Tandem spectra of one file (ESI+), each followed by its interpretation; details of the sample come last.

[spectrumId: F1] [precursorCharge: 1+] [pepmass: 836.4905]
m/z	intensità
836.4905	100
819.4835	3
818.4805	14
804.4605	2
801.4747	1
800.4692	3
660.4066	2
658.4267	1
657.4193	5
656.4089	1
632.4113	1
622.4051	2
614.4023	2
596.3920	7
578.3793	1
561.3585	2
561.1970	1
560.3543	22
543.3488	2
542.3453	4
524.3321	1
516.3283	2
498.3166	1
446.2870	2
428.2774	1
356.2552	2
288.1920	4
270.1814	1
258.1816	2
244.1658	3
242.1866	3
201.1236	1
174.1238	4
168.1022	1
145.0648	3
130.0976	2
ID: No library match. Formula: undetermined. Neutral losses: H2O to 818.4805, 2 H2O to 800.4692. Low-mass fragments fit 174.1238 C7H16N3O2+, 168.1022 C9H14NO2+, 130.0976 C5H12N3O+. RT = 214 s

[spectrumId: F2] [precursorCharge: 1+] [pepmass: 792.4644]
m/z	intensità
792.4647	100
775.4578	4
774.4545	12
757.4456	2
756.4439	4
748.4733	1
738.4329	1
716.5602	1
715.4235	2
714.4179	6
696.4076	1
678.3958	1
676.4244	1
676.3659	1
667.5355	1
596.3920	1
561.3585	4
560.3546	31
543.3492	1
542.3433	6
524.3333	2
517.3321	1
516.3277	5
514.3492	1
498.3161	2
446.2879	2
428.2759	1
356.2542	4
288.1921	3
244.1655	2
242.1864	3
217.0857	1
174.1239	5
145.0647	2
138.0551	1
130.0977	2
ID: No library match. Formula: undetermined. Neutral losses: H2O to 774.4545, 2 H2O to 756.4439, C6H6 to 714.4179. Low-mass fragments fit 174.1239 C7H16N3O2+, 130.0977 C5H12N3O+. RT = 212 s

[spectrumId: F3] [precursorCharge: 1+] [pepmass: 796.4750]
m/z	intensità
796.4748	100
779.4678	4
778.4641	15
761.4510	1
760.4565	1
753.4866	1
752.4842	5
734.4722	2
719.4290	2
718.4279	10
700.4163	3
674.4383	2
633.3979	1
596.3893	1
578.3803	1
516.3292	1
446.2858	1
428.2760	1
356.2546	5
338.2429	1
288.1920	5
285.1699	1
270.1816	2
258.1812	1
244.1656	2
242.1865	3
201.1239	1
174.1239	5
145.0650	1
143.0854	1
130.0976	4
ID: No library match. Formula: undetermined. Neutral losses: H2O to 778.4641, CO2 to 752.4842, C6H6 to 718.4279. Low-mass fragments fit 174.1239 C7H16N3O2+, 130.0976 C5H12N3O+. RT = 218 s

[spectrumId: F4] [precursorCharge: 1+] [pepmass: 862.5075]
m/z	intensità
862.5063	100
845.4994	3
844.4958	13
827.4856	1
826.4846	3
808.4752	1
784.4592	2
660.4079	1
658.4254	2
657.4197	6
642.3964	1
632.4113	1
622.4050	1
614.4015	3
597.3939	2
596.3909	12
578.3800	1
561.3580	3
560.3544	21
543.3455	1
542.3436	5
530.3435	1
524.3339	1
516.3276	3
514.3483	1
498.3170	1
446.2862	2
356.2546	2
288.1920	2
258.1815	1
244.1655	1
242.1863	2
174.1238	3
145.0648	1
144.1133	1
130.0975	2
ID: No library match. Formula: undetermined. Neutral losses: H2O to 844.4958, 2 H2O to 826.4846, C6H6 to 784.4592. Low-mass fragments fit 174.1238 C7H16N3O2+, 130.0975 C5H12N3O+. RT = 223 s

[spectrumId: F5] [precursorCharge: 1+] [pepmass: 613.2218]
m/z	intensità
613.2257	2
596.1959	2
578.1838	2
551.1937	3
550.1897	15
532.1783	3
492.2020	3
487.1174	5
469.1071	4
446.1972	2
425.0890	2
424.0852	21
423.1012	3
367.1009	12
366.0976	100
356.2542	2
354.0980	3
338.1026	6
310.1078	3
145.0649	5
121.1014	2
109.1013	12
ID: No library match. Formula candidates: C31H37N2O9S+ 0.53. If right, neutral C31H36N2O9S, [M+H]+. Under C31H37N2O9S+: peaks explained: 550.1897 C30H32NO7S+, 487.1174 C23H23N2O8S+, 424.0852 C22H18NO6S+, 366.0976 C20H16NO6+, 338.1026 C19H16NO5+, 145.0649 C10H9O+, 109.1013 C8H13+. RT = 223 s

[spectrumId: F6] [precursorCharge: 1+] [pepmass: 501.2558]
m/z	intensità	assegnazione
401.2395	7	C18H33N4O6+
356.2548	3
302.1431	9
301.1394	74	C13H21N2O6+
284.1322	8
283.1289	87	C13H19N2O5+
265.1183	3
242.1865	2
219.1341	7	C9H19N2O4+
211.1077	2
202.1270	6
202.1072	3
201.1234	100	C9H17N2O3+
185.0998	2
184.0971	14	C9H14NO3+
183.1128	14	C9H15N2O2+
168.1021	4
167.0895	5
166.0864	17	C9H12NO2+
165.1023	21	C9H13N2O+
154.0864	12	C8H12NO2+
140.0708	3
138.0914	5	C8H12NO+
137.1073	2
130.0976	2
129.1023	2
102.0915	4	C5H12NO+
100.0393	5	C4H6NO2+
ID: C22H37N4O9+; most likely C22H36N4O9 as [M+H]+. No structure assigned. (p = 0.87). RT = 211 s.
Structure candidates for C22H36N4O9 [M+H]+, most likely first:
- O=C1CCC(=O)OC(=O)CCC(=O)N(O)CCCCCNC(=O)CCC(=O)N(O)CCCCCN1 (in silico) (16%)
- something else (84%)

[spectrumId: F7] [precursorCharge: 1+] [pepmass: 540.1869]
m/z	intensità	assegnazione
444.1442	5	C26H22NO6+ loss of C2H8O4
404.1209	5
403.1178	41	C24H19O6+
386.1108	14
385.1072	73
367.0969	15
362.1099	3
361.1073	27	C22H17O5+
358.1156	16
357.1123	100	C23H17O4+
344.1001	8
343.0967	45	C22H15O4+
342.0885	5
341.1180	4
340.1074	4
339.1017	24
328.0730	4
325.0860	7
316.1051	4
315.1017	22	C21H15O3+
313.1225	7	C22H17O2+
301.0862	5	C20H13O3+
299.1068	3
295.1121	4
277.1184	3
269.0446	15	C15H9O5+
242.1862	3
231.0289	3
217.0498	9	C12H9O4+
187.0754	9	C12H11O2+
177.0183	3
147.0805	27	C10H11O+
145.0648	44	C10H9O+
120.0656	12	C4H10NO3+
119.0856	3
102.0550	8	C4H8NO2+
ID: Tentative composition C28H30NO10+. A better scan would help confirm this. (p = 0.70). RT = 212 s

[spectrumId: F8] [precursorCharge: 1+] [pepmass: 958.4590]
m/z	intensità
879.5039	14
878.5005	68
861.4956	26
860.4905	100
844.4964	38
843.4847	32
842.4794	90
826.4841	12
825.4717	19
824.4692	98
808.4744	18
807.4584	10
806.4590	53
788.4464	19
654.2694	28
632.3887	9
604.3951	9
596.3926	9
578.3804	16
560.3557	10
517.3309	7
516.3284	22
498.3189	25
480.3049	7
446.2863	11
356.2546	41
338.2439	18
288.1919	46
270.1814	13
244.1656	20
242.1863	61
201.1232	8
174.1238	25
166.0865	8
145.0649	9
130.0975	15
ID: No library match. Formula: undetermined. Neutral losses: SO3 to 878.5005. Low-mass fragments fit 174.1238 C7H16N3O2+, 166.0865 C9H12NO2+, 130.0975 C5H12N3O+. RT = 213 s

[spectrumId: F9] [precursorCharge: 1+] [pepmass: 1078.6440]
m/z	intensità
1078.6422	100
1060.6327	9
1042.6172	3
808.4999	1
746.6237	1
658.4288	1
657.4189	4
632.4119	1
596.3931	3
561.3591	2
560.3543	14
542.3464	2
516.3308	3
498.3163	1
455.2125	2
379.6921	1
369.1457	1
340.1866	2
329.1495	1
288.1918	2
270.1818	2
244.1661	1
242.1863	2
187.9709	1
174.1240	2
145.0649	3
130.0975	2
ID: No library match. Formula: undetermined. Neutral losses: H2O to 1060.6327. Low-mass fragments fit 174.1240 C7H16N3O2+, 130.0975 C5H12N3O+. RT = 217 s

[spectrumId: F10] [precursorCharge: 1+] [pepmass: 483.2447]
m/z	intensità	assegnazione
483.2485	4	C22H35N4O8+ (precursor)
303.2326	2
285.2209	4
284.1326	8
283.1290	100	C13H19N2O5+
237.1234	2
201.1234	17	C9H17N2O3+
184.0970	14	C9H14NO3+
183.1129	21	C9H15N2O2+
168.1021	6	C9H14NO2+
166.0862	3
165.1024	32	C9H13N2O+
154.0864	12	C8H12NO2+
138.0914	4
100.0394	8	C4H6NO2+
ID: Tentative composition C22H35N4O8+. (p = 0.57). RT = 216 s

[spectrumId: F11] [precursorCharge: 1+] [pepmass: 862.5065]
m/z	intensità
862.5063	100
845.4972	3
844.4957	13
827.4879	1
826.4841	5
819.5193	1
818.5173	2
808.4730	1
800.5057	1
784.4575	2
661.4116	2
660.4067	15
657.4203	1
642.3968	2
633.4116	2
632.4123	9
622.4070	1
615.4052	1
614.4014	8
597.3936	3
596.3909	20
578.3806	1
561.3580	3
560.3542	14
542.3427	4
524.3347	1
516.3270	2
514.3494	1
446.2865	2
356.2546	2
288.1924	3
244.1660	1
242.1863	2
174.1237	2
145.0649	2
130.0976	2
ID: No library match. Formula: undetermined. Neutral losses: H2O to 844.4957, 2 H2O to 826.4841, CO2 to 818.5173. Low-mass fragments fit 174.1237 C7H16N3O2+, 130.0976 C5H12N3O+. RT = 216 s

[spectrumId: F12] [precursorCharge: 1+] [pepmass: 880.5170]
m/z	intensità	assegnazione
880.5168	100	C44H71N7NaO10+ (precursor)
863.5101	9
862.5064	28	C44H69N7NaO9+ loss of H2O
861.4918	1
845.4971	1
844.4958	5
826.4880	1
818.5162	1
803.4741	1
802.4700	3
784.4598	1
661.4110	1
660.4077	7
642.3975	1
633.4160	3
632.4124	19
615.4052	1
614.4019	5
597.3961	1
596.3907	4
561.3578	3
560.3546	12
542.3435	2
524.3340	1
516.3286	2
514.3502	1
477.1694	1
446.2872	2
356.2549	2
338.2444	1
288.1919	3
244.1656	2	C11H22N3O3+
242.1865	2	C12H24N3O2+
174.1242	2	C7H16N3O2+
145.0648	3	C10H9O+
130.0976	2	C5H12N3O+
ID: Tentative composition C44H71N7NaO10+. (p = 0.56). RT = 214 s

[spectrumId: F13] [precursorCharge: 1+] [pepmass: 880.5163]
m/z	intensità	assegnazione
880.5165	100	C44H71N7NaO10+ (precursor)
863.5095	7
862.5059	33	C44H69N7NaO9+ loss of H2O
861.4949	5
845.5037	2
844.4911	5
782.4892	3
781.4835	3
661.4103	5
660.4072	11
633.4147	4
632.4121	20
615.4028	2
614.4005	7
597.3931	3
596.3918	7
578.3702	2
561.3589	3
560.3534	13
542.3449	2
516.3293	4
457.2700	2
446.2857	3
404.9280	2
356.2547	4
338.2444	2
318.1372	2
288.1919	8	C13H26N3O4+
283.1287	8
244.1658	3	C11H22N3O3+
242.1860	6	C12H24N3O2+
201.1231	3	C9H17N2O3+
174.1239	5	C7H16N3O2+
159.0918	3	C10H11N2+
145.0648	7	C10H9O+
130.0977	4	C5H12N3O+
ID: Tentative composition C44H71N7NaO10+. (p = 0.56). RT = 220 s

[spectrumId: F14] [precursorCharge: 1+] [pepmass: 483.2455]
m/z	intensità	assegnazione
483.2488	3	C22H35N4O8+ (precursor)
284.1327	7
283.1290	100	C13H19N2O5+
201.1234	19	C9H17N2O3+
184.0969	15	C9H14NO3+
183.1129	20	C9H15N2O2+
168.1021	6	C9H14NO2+
166.0864	3
165.1024	30	C9H13N2O+
154.0863	13	C8H12NO2+
138.0914	5	C8H12NO+
102.0915	2
100.0393	8	C4H6NO2+
ID: Tentative composition C22H35N4O8+. (p = 0.57). RT = 210 s

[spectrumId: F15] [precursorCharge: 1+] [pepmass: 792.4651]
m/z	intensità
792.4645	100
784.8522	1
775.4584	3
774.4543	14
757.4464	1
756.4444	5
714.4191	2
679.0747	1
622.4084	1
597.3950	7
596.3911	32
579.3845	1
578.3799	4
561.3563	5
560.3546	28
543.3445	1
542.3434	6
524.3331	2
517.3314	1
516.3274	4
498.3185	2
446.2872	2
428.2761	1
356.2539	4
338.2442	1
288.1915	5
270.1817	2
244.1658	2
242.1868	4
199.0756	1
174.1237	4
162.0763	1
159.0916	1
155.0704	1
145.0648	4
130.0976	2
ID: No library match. Formula: undetermined. Neutral losses: H2O to 774.4543, 2 H2O to 756.4444. Low-mass fragments fit 174.1237 C7H16N3O2+, 130.0976 C5H12N3O+. RT = 218 s

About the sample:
Source: Streptomyces sp.
Instrument: Q Exactive
This injection: medium: ISP-2 agar; time: 14 days; extract: methanol; method: C18 reversed phase, positive mode DDA, Q Exactive; material: culture extract
Project: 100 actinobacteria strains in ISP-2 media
